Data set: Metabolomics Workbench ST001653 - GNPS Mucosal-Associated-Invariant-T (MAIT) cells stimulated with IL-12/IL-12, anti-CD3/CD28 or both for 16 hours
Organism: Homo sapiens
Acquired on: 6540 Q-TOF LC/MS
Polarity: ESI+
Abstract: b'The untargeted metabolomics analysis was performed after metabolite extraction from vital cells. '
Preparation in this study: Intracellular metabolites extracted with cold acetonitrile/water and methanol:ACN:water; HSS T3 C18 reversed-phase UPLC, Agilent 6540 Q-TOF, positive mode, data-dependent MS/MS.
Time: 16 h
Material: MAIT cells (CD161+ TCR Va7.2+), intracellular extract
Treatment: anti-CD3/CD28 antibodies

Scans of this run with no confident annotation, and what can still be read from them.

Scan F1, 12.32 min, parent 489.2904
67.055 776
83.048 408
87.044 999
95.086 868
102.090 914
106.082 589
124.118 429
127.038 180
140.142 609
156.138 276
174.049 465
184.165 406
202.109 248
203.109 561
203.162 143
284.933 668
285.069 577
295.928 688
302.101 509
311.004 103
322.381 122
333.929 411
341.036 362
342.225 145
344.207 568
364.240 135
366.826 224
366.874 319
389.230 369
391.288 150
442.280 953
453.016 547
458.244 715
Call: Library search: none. No formula scored well. Low-mass fragments fit 95.086 C7H11+, 87.044 C4H7O2+, 67.055 C5H7+.

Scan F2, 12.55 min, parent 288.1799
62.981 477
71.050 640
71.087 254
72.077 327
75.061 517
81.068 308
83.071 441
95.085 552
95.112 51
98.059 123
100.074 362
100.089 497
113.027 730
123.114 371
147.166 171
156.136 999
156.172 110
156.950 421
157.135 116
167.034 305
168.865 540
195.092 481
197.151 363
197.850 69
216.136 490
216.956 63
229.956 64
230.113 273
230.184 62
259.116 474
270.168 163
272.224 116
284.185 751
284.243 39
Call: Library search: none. No formula scored well. Low-mass fragments fit 95.085 C7H11+, 71.050 C4H7O+.

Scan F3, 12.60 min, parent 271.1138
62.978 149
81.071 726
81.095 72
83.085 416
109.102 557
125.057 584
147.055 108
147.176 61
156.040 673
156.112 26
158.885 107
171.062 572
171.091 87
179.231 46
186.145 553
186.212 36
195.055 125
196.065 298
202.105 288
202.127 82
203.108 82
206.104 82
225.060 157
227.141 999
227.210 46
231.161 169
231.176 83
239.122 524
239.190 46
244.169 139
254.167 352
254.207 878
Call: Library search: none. No formula scored well. Precursor loses C6H10O4 to 125.057. Low-mass fragments fit 81.071 C6H9+.

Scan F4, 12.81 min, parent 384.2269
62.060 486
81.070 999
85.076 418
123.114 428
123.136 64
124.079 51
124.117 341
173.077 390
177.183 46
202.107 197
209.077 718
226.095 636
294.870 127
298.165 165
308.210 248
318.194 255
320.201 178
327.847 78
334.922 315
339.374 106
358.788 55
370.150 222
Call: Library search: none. No formula scored well. Low-mass fragments fit 85.076 C4H9N2+, 81.070 C6H9+, 62.060 C2H8NO+.

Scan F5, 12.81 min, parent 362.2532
60.081 188
67.054 172 C5H7+
76.039 999
78.055 143
81.071 165 C6H9+
84.958 108
85.064 69 C5H9O+
89.059 357 C4H9O2+
93.069 46 C7H9+
96.085 44
97.101 113 C7H13+
109.102 249
109.149 44
121.059 45
123.117 366 C9H15+
132.088 313
133.099 64
135.116 233 C10H15+
145.045 53
145.099 58
146.116 65
147.845 61
184.131 113
199.176 77
202.108 83 C9H16NO4+
207.140 56
233.186 55
242.866 92
246.855 110
252.207 59
281.768 59
283.813 225
317.877 137
326.226 101
347.181 168
357.240 80
Call: Tentative composition C18H36NO6+.

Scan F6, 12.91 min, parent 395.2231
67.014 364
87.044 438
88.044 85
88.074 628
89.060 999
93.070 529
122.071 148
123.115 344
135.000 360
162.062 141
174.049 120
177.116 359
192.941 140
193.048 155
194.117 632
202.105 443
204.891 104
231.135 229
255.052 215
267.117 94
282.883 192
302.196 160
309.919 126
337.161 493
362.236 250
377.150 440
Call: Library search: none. No formula scored well. Low-mass fragments fit 93.070 C7H9+, 89.060 C4H9O2+, 87.044 C4H7O2+.

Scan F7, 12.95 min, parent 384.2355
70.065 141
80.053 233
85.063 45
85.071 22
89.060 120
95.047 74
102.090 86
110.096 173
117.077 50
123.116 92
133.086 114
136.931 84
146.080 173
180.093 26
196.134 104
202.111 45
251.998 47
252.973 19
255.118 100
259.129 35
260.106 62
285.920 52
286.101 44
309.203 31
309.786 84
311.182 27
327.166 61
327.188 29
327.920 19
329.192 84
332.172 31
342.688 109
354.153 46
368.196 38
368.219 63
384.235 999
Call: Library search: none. No formula scored well. Precursor loses C2H5NO2 to 309.203. Low-mass fragments fit 123.116 C9H15+, 110.096 C7H12N+, 89.060 C4H9O2+, 70.065 C4H8N+.

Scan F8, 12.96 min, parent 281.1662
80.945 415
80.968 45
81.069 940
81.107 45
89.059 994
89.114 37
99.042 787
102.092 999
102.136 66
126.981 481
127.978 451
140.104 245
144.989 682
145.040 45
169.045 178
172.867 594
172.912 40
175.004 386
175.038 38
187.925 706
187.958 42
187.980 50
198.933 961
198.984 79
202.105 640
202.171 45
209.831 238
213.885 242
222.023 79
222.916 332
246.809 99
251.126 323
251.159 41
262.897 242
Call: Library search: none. No formula scored well. Low-mass fragments fit 102.092 C5H12NO+.
